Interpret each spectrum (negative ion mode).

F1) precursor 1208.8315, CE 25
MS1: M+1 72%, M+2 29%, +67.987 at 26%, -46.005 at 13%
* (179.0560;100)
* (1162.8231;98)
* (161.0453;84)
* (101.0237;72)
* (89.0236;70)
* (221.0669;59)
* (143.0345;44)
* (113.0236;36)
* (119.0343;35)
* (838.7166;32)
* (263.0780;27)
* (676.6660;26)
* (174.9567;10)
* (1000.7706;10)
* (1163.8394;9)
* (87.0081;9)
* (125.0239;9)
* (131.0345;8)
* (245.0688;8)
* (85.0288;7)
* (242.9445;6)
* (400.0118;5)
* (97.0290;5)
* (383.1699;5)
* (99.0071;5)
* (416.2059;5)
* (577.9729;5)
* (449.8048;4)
Best ion formula, uncertain: C63H118NO20-. This scan alone may not settle the call. Estimated probability 0.75. tR 14.5 min.
Peak assignments: 1162.8231: C62H116NO18- | 1000.7706: C56H106NO13- | 838.7166: C50H96NO8- | 263.0780: C10H15O8- | 221.0669: C8H13O7- | 179.0560: C6H11O6- | 161.0453: C6H9O5- | 143.0345: C6H7O4- | 131.0345: C5H7O4- | 125.0239: C6H5O3- | 101.0237: C4H5O3- | 97.0290: C5H5O2- | 87.0081: C3H3O3- | 85.0288: C4H5O2-

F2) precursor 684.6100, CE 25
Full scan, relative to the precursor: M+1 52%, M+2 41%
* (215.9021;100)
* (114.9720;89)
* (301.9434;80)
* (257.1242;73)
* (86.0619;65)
Reads as inorganic or metal-containing ion. Estimated probability 0.65. tR 14.5 min.

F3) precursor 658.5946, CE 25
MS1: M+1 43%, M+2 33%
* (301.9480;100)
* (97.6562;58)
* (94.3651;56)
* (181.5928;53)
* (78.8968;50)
Best ion formula, uncertain: C40H81ClNO3-. Another ion of the same compound would help confirm this. Much of the strong signal is not assigned to this ion. tR 14.5 min.

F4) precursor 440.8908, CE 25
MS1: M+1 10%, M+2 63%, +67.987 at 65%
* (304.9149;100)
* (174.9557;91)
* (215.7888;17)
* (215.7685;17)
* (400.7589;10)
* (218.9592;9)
Reads as inorganic or metal-containing ion. Estimated probability 0.80. tR 14.4 min.

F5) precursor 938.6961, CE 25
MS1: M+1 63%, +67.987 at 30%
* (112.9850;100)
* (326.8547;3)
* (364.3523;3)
Likely the lipid HexCer 43:1;O2 (C49H95NO8, [M+CF3COO]-). Another ion of the same compound would help confirm this. Estimated probability 0.86. tR 14.5 min.
Peak assignments: 112.9850: C2F3O2-

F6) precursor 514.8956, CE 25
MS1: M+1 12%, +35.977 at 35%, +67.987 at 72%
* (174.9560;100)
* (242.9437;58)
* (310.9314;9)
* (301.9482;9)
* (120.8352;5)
Reads as inorganic or metal-containing ion. Estimated probability 0.80. tR 14.5 min.

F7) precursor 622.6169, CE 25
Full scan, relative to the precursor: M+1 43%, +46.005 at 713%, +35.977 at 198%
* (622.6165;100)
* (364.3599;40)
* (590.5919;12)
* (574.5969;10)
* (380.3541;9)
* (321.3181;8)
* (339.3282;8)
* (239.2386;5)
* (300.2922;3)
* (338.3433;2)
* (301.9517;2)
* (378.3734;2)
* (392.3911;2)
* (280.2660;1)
A weak lead: Cer 40:0;O2, C40H81NO3, [M-H]-. Estimated probability 0.51. tR 14.5 min.
Peak assignments: 622.6165: C40H80NO3- (precursor) | 380.3541: C24H46NO2- | 364.3599: C24H46NO- | 339.3282: C22H43O2- | 338.3433: C22H44NO- | 321.3181: C22H41O- | 300.2922: C18H38NO2- | 239.2386: C16H31O-

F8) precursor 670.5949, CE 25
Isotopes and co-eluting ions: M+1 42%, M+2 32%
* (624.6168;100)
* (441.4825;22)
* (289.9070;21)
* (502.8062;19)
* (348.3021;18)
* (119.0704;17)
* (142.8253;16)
Reads as inorganic or metal-containing ion. Estimated probability 0.65. tR 14.5 min.

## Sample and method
Organism: Homo sapiens
MS platform: ABI Sciex 6600 TripleTOF
Preparation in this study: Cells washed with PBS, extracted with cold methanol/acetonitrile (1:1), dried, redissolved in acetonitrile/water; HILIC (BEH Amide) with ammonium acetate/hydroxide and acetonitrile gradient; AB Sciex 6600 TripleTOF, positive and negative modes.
Genotype: wild type
Material: Cultured cells
Strain: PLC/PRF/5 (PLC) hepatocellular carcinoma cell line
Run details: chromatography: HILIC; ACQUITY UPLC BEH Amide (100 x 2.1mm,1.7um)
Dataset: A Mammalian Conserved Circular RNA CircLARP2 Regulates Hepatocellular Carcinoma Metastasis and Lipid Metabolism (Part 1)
